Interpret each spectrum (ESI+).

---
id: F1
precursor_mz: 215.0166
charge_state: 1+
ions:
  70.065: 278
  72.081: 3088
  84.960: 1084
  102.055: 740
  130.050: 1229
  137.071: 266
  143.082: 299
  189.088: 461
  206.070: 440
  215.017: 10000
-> Tentative composition C6H8NaO7+. This scan alone may not settle the call. tR 0.3 min.

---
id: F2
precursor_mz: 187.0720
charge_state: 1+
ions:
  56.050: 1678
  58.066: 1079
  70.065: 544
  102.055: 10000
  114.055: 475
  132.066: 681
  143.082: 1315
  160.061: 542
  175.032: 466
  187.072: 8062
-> Tentative composition C7H11N2O4+. tR 0.4 min.
Peak assignments: 187.072: precursor; 160.061: C6H10NO4+ (HCN lost); 143.082: C6H11N2O2+ (CO2 lost); 132.066: C5H10NO3+ (C2HNO lost); 114.055: C5H8NO2+ (C2H3NO2 lost); 102.055: C4H8NO2+ (C3H3NO2 lost); 70.065: C4H8N+; 58.066: C3H8N+; 56.050: C3H6N+
Ranked candidates for C7H11N2O4 [M]+: 0.11 O=C(O)C[N+]1(CC(=O)O)C=NCC1; 0.89 none of these

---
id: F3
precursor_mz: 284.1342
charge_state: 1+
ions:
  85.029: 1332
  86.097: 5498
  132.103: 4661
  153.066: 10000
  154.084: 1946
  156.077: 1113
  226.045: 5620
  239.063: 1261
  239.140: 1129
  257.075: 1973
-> Tentative composition C10H22NO8+. This ion alone may not settle the call. Some main peaks are unassigned, so the spectrum may be mixed. tR 0.4 min.

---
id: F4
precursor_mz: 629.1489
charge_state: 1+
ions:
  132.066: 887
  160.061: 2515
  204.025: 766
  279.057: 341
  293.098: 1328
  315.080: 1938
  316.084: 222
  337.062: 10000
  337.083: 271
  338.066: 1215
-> Small ions: 160.061 C6H10NO4+, 132.066 C5H10NO3+. tR 0.8 min.

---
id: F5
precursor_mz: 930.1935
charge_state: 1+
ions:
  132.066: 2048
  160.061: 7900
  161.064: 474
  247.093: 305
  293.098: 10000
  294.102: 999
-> Small ions: 160.061 C6H10NO4+, 132.066 C5H10NO3+. tR 0.8 min.

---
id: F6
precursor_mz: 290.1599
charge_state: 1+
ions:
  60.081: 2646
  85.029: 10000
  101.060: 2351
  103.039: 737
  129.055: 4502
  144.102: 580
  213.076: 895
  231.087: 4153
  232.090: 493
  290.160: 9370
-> A weak lead: CAR 6:1;O2, C13H23NO6, [M+H]+. tR 0.6 min.
Peak assignments: 290.160: precursor; 231.087: C10H15O6+ (C3H9N lost); 213.076: C10H13O5+ (C3H11NO lost); 144.102: C7H14NO2+; 129.055: C6H9O3+; 103.039: C4H7O3+; 101.060: C5H9O2+; 85.029: C4H5O2+; 60.081: C3H10N+

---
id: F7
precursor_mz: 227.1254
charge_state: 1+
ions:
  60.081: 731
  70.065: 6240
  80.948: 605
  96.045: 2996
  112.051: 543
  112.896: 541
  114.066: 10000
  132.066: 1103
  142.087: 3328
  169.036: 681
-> Ion formula C8H15N6O2+; adduct and structure open. This scan alone may not settle the call. tR 0.3 min.
Peak assignments: 114.066: C4H8N3O+; 112.051: C4H6N3O+; 96.045: C5H6NO+; 70.065: C4H8N+; 60.081: C3H10N+

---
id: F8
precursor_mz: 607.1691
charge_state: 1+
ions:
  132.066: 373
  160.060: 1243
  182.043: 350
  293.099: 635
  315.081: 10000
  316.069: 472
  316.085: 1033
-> Tentative composition C20H32N4NaO16+. This ion alone may not settle the call. tR 0.7 min.
Peak assignments: 315.081: C10H16N2NaO8+; 293.099: C10H17N2O8+; 160.060: C6H10NO4+

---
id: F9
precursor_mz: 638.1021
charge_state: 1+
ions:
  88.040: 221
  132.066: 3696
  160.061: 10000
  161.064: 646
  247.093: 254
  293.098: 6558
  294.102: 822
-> Small ions: 160.061 C6H10NO4+, 132.066 C5H10NO3+. tR 0.4 min.

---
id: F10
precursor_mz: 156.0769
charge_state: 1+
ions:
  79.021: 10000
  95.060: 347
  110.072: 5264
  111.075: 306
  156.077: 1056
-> [M+H]+ of C6H9N3O2, probably histidine, NC(Cc1c[nH]cn1)C(=O)O. Some main peaks are unassigned, so the spectrum may be mixed. tR 0.3 min.

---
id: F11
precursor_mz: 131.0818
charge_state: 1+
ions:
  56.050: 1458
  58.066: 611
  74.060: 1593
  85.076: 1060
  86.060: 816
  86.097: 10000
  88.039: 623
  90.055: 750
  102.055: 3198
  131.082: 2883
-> C5H11N2O2+; most likely C5H10N2O2 as [M+H]+. No structure assigned. tR 0.7 min.

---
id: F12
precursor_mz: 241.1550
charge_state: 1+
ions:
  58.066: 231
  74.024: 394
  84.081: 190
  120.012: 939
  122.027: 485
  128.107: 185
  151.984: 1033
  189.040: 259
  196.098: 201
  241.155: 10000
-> Ion formula C12H21N2O3+; adduct and structure open. This scan alone may not settle the call. tR 0.4 min.

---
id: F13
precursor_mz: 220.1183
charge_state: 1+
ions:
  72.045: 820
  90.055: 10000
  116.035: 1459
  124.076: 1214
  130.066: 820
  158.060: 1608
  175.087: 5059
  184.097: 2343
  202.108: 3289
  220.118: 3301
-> [M+H]+ of C9H17NO5, probably pantothenic acid, CC(C)(CO)C(O)C(=O)NCCC(=O)O. tR 0.5 min.
Peak assignments: 220.118: precursor; 202.108: C9H16NO4+ (H2O lost); 184.097: C9H14NO3+ (2 H2O lost); 130.066: C9H8N+ (H10O5 lost); 124.076: C7H10NO+ (C2H8O4 lost); 116.035: C4H6NO3+ from *C(=O)NCCC(=O)O; 90.055: C3H8NO2+; 72.045: C3H6NO+
Ranked candidates for C9H17NO5 [M+H]+: 0.89 pantothenic acid, CC(C)(CO)C(O)C(=O)NCCC(=O)O; 0.11 none of these

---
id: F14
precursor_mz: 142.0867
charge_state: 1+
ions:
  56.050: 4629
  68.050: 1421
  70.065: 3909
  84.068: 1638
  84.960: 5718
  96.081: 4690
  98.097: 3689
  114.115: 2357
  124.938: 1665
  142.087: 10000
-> Ion formula C7H12NO2+; adduct and structure open. tR 0.3 min.
Peak assignments: 142.087: precursor; 98.097: C6H12N+ (CO2 lost); 96.081: C6H10N+ (CH2O2 lost); 70.065: C4H8N+ (C3H4O2 lost); 68.050: C4H6N+ (C3H6O2 lost); 56.050: C3H6N+ (C4H6O2 lost)

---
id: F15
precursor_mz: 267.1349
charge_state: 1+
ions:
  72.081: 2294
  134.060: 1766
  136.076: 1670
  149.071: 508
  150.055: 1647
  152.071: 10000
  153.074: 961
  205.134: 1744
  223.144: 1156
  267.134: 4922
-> [M+H]+ of C13H18N2O4; a weak lead is H-Thr-Phe-OH, CC(O)C(N)C(=O)NC(Cc1ccccc1)C(=O)O or something close to it. This scan alone may not settle the call. tR 1.1 min.
Peak assignments: 267.134: precursor; 223.144: C12H19N2O2+ (CO2 lost); 205.134: C12H17N2O+ (CH2O3 lost); 152.071: C8H10NO2+; 150.055: C8H8NO2+; 149.071: C8H9N2O+; 136.076: C8H10NO+; 134.060: C8H8NO+; 72.081: C4H10N+
Ranked candidates for C13H18N2O4 [M+H]+: 0.31 H-Thr-Phe-OH, CC(O)C(N)C(=O)NC(Cc1ccccc1)C(=O)O; 0.69 none of these

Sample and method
Organism or sample type: Homo sapiens
Acquired on: Q Exactive
Study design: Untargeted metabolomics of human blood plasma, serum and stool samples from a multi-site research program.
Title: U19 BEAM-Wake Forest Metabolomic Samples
Tags: Serum, Plasma, Fecal
Accession: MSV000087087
